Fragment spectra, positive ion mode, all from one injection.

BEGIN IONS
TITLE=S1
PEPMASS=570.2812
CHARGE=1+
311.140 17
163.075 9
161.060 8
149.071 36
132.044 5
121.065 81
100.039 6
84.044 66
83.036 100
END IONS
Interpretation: Small ions: 121.065 C8H9O+, 100.039 C4H6NO2+, 84.044 C4H6NO+. Ranked ion formulas (unconfirmed): C30H40N3O8+ (91% of fragment height). Elutes at 542 s.

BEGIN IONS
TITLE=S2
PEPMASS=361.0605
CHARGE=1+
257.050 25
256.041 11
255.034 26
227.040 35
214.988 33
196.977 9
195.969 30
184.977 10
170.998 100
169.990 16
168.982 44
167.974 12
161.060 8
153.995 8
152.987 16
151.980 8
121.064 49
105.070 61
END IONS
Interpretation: Small ions: 121.064 C8H9O+, 105.070 C8H9+. Ranked ion formulas (unconfirmed): C15H13N4O5S+ (97% of fragment height). Elutes at 546 s.

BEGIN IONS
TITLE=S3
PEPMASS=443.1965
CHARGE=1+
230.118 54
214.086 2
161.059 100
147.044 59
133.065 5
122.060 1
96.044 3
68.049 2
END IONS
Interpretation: Ranked ion formulas (unconfirmed): C27H27N2O4+ (100% of fragment height). The first would be C27H26N2O4 as [M+H]+. If C27H27N2O4+: peaks explained: 230.118 C14H16NO2+, 161.059 C10H9O2+, 147.044 C9H7O2+, 133.065 C9H9O+. Elutes at 553 s.

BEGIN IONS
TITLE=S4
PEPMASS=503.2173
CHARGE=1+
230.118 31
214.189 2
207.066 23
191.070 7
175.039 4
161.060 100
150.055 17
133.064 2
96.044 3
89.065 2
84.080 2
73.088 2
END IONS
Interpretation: Tentative composition C29H31N2O6+. (p = 0.75). Elutes at 553 s.
Annotated peaks: m/z 230.118 C14H16NO2+; m/z 207.066 C11H11O4+; m/z 191.070 C11H11O3+; m/z 175.039 C10H7O3+; m/z 161.060 C10H9O2+; m/z 150.055 C8H8NO2+

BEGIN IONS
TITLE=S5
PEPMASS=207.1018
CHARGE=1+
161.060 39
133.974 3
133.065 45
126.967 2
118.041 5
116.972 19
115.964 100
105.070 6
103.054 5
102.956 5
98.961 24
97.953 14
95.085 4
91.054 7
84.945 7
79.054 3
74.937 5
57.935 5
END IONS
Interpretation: Tentative composition C12H15O3+. Another ion of the same compound would help confirm this. Some main peaks are unassigned, so the spectrum may be mixed. Elutes at 557 s.

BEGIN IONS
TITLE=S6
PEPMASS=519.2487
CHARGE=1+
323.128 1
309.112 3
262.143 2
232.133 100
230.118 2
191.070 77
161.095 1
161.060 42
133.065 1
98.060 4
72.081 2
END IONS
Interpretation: Ranked ion formulas (unconfirmed): C30H35N2O6+ (97% of fragment height). If C30H35N2O6+: fragment formulas: 232.133 C14H18NO2+, 191.070 C11H11O3+, 161.060 C10H9O2+, 98.060 C5H8NO+. Elutes at 560 s.

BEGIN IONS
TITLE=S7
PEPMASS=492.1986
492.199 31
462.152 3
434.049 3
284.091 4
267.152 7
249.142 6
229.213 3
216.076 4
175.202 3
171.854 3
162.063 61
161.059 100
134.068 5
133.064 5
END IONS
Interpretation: Tentative composition C26H31NNaO7+. Another ion of the same compound would help confirm this. (p = 0.55). Elutes at 564 s.
Annotated peaks: m/z 492.199 C26H31NNaO7+ precursor; m/z 161.059 C10H9O2+; m/z 133.064 C9H9O+

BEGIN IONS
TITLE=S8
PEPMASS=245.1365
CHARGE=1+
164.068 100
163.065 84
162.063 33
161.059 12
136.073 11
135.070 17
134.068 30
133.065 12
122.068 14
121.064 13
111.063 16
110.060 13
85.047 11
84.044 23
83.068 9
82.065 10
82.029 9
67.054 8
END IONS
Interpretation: The ion is C15H18NO2+. What was isolated is the M+1 isotope of that ion. Elutes at 566 s.

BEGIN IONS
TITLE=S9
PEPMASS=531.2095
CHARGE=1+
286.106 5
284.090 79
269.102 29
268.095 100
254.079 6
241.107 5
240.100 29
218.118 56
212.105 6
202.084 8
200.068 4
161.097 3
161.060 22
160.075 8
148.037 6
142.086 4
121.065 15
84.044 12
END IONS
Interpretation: Small ions: 121.065 C8H9O+, 84.044 C4H6NO+. Ranked ion formulas (unconfirmed): C28H32N2NaO7+ (94% of fragment height). Elutes at 568 s.

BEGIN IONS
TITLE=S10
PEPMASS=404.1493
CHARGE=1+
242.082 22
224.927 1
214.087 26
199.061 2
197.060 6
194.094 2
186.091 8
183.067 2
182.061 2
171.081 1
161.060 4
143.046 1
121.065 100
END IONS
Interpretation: Tentative composition C24H22NO5+. (p = 0.73). Elutes at 569 s.
Annotated peaks: m/z 242.082 C14H12NO3+; m/z 214.087 C13H12NO2+; m/z 197.060 C13H9O2+; m/z 186.091 C12H12NO+; m/z 121.065 C8H9O+

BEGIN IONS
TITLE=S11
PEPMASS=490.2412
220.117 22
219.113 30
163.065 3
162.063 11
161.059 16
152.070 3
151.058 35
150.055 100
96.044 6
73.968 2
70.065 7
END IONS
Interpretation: Small ions: 96.044 C5H6NO+, 70.065 C4H8N+. Elutes at 569 s.

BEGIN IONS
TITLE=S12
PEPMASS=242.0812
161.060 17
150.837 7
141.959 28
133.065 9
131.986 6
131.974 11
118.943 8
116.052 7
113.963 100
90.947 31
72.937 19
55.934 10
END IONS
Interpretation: Probably not a sample metabolite as such: iron adduct ion, FeC8H21NO2Na+. (p = 0.55). Elutes at 569 s.

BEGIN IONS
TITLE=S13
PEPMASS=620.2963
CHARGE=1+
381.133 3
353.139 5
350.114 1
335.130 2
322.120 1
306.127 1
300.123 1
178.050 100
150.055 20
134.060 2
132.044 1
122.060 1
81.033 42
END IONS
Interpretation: Small ions: 81.033 C5H5O+. Ranked ion formulas (unconfirmed): C34H42N3O8+ (100% of fragment height). Elutes at 571 s.

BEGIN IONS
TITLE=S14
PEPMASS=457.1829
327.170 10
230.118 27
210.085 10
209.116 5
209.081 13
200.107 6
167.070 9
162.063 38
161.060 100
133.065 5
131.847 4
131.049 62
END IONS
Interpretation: Ion C23H30NaO8+, likely [M+Na]+ of C23H30O8; structure open. Another ion of the same compound would help confirm this. (p = 0.90). Elutes at 573 s.
Annotated peaks: m/z 209.116 C12H17O3+; m/z 209.081 C11H13O4+; m/z 167.070 C9H11O3+; m/z 161.060 C10H9O2+; m/z 133.065 C9H9O+; m/z 131.049 C9H7O+

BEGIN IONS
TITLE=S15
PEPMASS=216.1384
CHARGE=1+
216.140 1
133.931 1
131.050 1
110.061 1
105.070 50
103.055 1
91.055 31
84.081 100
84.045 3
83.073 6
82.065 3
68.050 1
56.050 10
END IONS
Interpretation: Ion C14H18NO+, likely [M+H]+ of C14H17NO; structure open. (p = 0.83). Elutes at 574 s.
Ranked candidates for C14H17NO [M+H]+: N-pent-4-ynyl-3-phenylpropanamide, C#CCCCNC(=O)CCc1ccccc1 0.11; O=C(CCc1ccccc1)N1C=CCCC1 (in silico) 0.11; none of these 0.78
Annotated peaks: m/z 216.140 C14H18NO+ precursor; m/z 105.070 C8H9+; m/z 91.055 C7H7+; m/z 84.081 C5H10N+; m/z 56.050 C3H6N+

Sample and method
Sample origin: Piper
MS platform: Orbitrap ID-X
Preparation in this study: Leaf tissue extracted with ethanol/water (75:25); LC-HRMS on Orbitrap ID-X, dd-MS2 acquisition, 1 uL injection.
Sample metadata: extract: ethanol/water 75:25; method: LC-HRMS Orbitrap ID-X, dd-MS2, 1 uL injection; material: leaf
Dataset: Piper Plants LC-HRMS Screening
Tags: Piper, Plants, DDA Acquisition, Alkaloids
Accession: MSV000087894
